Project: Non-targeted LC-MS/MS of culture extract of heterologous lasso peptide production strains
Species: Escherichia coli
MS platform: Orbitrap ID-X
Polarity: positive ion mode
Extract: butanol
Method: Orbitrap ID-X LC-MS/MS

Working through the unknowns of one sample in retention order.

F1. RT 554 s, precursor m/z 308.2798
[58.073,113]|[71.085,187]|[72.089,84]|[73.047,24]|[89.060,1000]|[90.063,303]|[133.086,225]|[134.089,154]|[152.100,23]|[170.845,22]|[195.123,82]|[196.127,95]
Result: [M+NH4]+ of C16H34O4; a weak lead is 2-[2-(2-decoxyethoxy)ethoxy]ethanol, CCCCCCCCCCOCCOCCOCCO or something close to it. Class: Organooxygen compounds.
Peak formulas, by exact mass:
  71.085 C5H11+
Candidates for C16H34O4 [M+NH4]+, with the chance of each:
  0.53 2-[2-(2-decoxyethoxy)ethoxy]ethanol, CCCCCCCCCCOCCOCCOCCO
  0.03 2-[2-[2-(8-methylnonoxy)ethoxy]ethoxy]ethanol, CC(C)CCCCCCCOCCOCCOCCO
  0.44 not listed

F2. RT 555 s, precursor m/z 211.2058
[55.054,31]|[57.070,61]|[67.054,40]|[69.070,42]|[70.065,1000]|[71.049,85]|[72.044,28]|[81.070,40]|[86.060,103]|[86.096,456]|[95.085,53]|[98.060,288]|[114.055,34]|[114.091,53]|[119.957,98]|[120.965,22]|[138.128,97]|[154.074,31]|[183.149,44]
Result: By mass alone: 138.128 C9H16N+, 95.085 C7H11+, 71.049 C4H7O+, 57.070 C4H9+. No formula scored well. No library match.

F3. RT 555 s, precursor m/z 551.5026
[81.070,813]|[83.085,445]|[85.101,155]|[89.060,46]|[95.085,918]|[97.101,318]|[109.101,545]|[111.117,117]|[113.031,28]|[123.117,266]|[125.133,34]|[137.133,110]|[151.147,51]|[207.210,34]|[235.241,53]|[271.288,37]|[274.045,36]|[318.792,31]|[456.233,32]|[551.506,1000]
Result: Ion formula probably C35H67O4+. Class: Glycerolipids.
Peak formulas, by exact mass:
  81.070 C6H9+
  83.085 C6H11+
  85.101 C6H13+
  95.085 C7H11+
  97.101 C7H13+
  109.101 C8H13+
  111.117 C8H15+
  123.117 C9H15+
  137.133 C10H17+
  151.147 C11H19+
  235.241 C17H31+
  551.506 precursor

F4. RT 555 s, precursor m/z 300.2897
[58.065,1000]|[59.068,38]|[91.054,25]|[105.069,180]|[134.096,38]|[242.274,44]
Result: Likely formula C18H37NO2 ([M+H]+, ion C18H38NO2+).
Peak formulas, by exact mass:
  58.065 C3H8N+
  105.069 C8H9+
Candidates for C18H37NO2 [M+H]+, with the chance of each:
  0.26 1-(dimethylamino)tetradecan-3-yl acetate, CCCCCCCCCCCC(CCN(C)C)OC(C)=O
  0.74 not listed

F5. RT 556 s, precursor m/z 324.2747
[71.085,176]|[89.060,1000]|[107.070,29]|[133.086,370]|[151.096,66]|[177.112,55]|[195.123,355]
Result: Tentatively CCCCCCCCOCCOCCOCCOCCO (C16H34O5, [M+NH4]+). Class: Organooxygen compounds.
Peak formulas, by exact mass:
  71.085 C5H11+
  89.060 C4H9O2+
  133.086 C6H13O3+
  151.096 C6H15O4+
  177.112 C8H17O4+
  195.123 C8H19O5+
Candidates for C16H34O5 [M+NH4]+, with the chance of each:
  0.62 CCCCCCCCOCCOCCOCCOCCO
  0.38 not listed

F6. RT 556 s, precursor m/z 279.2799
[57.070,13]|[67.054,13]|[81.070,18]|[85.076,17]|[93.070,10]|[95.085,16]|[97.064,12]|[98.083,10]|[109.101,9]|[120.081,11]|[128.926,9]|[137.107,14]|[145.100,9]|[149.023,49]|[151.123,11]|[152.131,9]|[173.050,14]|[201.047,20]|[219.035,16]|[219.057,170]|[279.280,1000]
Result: Ion formula probably C18H35N2+. This ion alone may not settle the call.

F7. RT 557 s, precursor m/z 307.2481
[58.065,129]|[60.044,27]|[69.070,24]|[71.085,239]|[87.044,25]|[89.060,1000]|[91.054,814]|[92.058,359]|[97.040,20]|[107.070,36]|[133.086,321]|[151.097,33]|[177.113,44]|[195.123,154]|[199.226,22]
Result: Tentatively CCCCCCCCOCCOCCOCCOCCO (C16H34O5, [M+H]+). Class: Organooxygen compounds.
Peak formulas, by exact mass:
  71.085 C5H11+
  89.060 C4H9O2+
  91.054 C7H7+
  133.086 C6H13O3+
  195.123 C8H19O5+
Candidates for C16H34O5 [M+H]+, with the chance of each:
  0.69 CCCCCCCCOCCOCCOCCOCCO
  0.31 not listed

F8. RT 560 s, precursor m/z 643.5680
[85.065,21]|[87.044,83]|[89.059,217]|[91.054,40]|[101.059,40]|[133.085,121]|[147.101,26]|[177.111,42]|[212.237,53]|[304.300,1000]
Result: By mass alone: 133.085 C6H13O3+, 89.059 C4H9O2+, 87.044 C4H7O2+. Often a marker: 89.059 (polyethylene glycol unit); isomers are possible. No formula scored well. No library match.

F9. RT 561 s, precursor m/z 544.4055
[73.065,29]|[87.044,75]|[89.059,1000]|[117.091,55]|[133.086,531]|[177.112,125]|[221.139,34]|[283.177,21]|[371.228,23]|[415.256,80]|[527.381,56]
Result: Tentatively CCCCCCCCOCCOCCOCCOCCOCCOCCOCCOCCOCCO (C26H54O10, [M+NH4]+). Class: Organooxygen compounds.
Peak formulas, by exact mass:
  87.044 C4H7O2+
  89.059 C4H9O2+
  117.091 C6H13O2+
  133.086 C6H13O3+
  177.112 C8H17O4+
Candidates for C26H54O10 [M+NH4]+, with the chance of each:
  0.66 CCCCCCCCOCCOCCOCCOCCOCCOCCOCCOCCOCCO
  0.04 CCCCC(CC)COCCOCCOCCOCCOCCOCCOCCOCCOCCO
  0.30 not listed

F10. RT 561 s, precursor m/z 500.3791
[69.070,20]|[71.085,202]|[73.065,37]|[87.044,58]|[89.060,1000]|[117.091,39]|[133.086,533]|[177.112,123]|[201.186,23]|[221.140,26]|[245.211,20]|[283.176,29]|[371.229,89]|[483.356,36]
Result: Tentatively CCCCCCCCOCCOCCOCCOCCOCCOCCOCCOCCO (C24H50O9, [M+NH4]+). Class: Organooxygen compounds.
Peak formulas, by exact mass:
  71.085 C5H11+
  87.044 C4H7O2+
  89.060 C4H9O2+
  133.086 C6H13O3+
  177.112 C8H17O4+
Candidates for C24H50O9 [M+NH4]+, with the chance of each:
  0.65 CCCCCCCCOCCOCCOCCOCCOCCOCCOCCOCCO
  0.35 not listed

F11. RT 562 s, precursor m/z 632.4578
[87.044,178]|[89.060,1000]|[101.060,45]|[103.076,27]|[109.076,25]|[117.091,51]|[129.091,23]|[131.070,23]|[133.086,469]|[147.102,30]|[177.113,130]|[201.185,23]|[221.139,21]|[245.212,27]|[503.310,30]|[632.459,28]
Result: Tentatively CCCCCCCCOCCOCCOCCOCCOCCOCCOCCOCCOCCOCCOCCO (C30H62O12, [M+NH4]+). Class: Organooxygen compounds.
Peak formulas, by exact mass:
  87.044 C4H7O2+
  89.060 C4H9O2+
  101.060 C5H9O2+
  117.091 C6H13O2+
  133.086 C6H13O3+
  177.113 C8H17O4+
  632.459 precursor
Candidates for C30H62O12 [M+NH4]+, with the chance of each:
  0.60 CCCCCCCCOCCOCCOCCOCCOCCOCCOCCOCCOCCOCCOCCO
  0.40 not listed

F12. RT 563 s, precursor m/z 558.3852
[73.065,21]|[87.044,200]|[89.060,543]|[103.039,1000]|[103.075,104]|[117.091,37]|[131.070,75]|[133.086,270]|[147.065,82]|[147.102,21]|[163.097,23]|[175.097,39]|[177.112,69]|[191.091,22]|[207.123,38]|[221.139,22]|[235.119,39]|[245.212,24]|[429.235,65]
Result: Tentatively CCCCCCCCOCCOCCOCCOCCOCCOCCOCCOCCOCC(=O)O (C26H52O11, [M+NH4]+). Class: Carboxylic acids and derivatives.
Peak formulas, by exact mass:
  87.044 C4H7O2+
  89.060 C4H9O2+
  103.039 C4H7O3+
  103.075 C5H11O2+
  131.070 C6H11O3+
  133.086 C6H13O3+
  147.065 C6H11O4+
  177.112 C8H17O4+
Candidates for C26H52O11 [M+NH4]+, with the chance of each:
  0.52 CCCCCCCCOCCOCCOCCOCCOCCOCCOCCOCCOCC(=O)O
  0.48 not listed

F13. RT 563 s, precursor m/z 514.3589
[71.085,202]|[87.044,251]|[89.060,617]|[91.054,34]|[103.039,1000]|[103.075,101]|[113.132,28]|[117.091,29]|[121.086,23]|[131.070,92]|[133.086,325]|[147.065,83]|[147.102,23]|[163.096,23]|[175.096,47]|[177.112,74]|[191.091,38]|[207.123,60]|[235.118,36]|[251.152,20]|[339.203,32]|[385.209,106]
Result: Tentatively CCCCCCCCOCCOCCOCCOCCOCCOCCOCCOCC(=O)O (C24H48O10, [M+NH4]+). Class: Carboxylic acids and derivatives.
Peak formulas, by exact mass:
  71.085 C5H11+
  87.044 C4H7O2+
  89.060 C4H9O2+
  103.039 C4H7O3+
  103.075 C5H11O2+
  131.070 C6H11O3+
  133.086 C6H13O3+
  147.065 C6H11O4+
  175.096 C8H15O4+
  177.112 C8H17O4+
  207.123 C9H19O5+
Candidates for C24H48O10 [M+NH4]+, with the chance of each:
  0.52 CCCCCCCCOCCOCCOCCOCCOCCOCCOCCOCC(=O)O
  0.48 not listed

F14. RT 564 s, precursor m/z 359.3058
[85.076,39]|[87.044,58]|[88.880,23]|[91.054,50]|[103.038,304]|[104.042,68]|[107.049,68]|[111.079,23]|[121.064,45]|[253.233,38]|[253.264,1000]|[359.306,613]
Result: The ion is C23H39N2O+. This scan alone may not settle the call.
Peak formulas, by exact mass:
  91.054 C7H7+
  107.049 C7H7O+
  121.064 C8H9O+
  253.264 C16H33N2+
  359.306 precursor

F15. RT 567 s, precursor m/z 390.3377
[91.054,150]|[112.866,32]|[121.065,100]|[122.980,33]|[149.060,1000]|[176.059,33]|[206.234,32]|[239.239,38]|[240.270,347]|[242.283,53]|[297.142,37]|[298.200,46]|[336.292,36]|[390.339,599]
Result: By mass alone: 121.065 C8H9O+, 91.054 C7H7+. No formula scored well. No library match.

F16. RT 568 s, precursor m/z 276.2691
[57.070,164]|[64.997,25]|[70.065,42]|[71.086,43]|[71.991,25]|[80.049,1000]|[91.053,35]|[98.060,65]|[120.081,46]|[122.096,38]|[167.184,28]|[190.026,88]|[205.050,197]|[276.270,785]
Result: [M]+ of C19H34N; a weak lead is 1-tetradecylpyridin-1-ium, CCCCCCCCCCCCCC[n+]1ccccc1 or something close to it. Class: Pyridines and derivatives.
Peak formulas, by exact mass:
  57.070 C4H9+
  70.065 C4H8N+
  71.086 C5H11+
  80.049 C5H6N+
  120.081 C8H10N+
  276.270 precursor
Candidates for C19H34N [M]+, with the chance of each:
  0.52 1-tetradecylpyridin-1-ium, CCCCCCCCCCCCCC[n+]1ccccc1
  0.48 not listed
